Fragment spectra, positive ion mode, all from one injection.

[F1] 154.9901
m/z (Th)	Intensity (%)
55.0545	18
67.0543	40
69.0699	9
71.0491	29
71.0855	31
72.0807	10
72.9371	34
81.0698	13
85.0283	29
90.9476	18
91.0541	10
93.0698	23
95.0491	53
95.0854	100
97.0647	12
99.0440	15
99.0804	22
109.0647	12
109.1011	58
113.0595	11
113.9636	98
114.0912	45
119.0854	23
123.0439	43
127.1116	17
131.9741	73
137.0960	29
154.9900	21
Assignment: Reads as iron adduct ion (FeC4H7N2O+). A better scan would help confirm this. It comes off at 3.5 min.

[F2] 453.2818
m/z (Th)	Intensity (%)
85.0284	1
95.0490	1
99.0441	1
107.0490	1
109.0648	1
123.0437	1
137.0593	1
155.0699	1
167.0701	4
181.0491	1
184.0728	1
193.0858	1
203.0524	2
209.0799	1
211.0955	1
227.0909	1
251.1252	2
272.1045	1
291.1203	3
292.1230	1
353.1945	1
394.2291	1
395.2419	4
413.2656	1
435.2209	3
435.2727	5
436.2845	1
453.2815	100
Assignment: Ion formula probably C23H42NaO7+. It comes off at 3.5 min.
Annotated peaks: m/z 85.0284 C4H5O2+; m/z 95.0490 C6H7O+; m/z 99.0441 C5H7O2+; m/z 107.0490 C7H7O+; m/z 109.0648 C7H9O+; m/z 123.0437 C7H7O2+; m/z 137.0593 C8H9O2+; m/z 155.0699 C8H11O3+; m/z 167.0701 C9H11O3+; m/z 181.0491 C9H9O4+; m/z 184.0728 C9H12O4+•; m/z 193.0858 C11H13O3+; m/z 203.0524 C6H12NaO6+; m/z 209.0799 C11H13O4+; m/z 211.0955 C11H15O4+; m/z 227.0909 C11H15O5+; m/z 251.1252 C12H20NaO4+; m/z 435.2727 C23H40NaO6+ loss of H2O; m/z 453.2815 C23H42NaO7+ (precursor)

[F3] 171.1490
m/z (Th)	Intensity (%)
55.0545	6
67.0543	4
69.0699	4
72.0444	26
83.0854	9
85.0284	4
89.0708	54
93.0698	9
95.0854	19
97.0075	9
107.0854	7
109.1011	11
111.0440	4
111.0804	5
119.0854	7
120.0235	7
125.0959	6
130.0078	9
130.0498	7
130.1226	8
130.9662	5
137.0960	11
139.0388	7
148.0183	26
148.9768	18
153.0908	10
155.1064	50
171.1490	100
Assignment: C9H19N2O+; most likely C9H18N2O as [M+H]+. No structure assigned. It comes off at 3.5 min.

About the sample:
Source given for the study: built environment
Mass spectrometer: Q Exactive
Method: C18 positive ESI Q Exactive Plus
Extract: 50% ethanol
Title: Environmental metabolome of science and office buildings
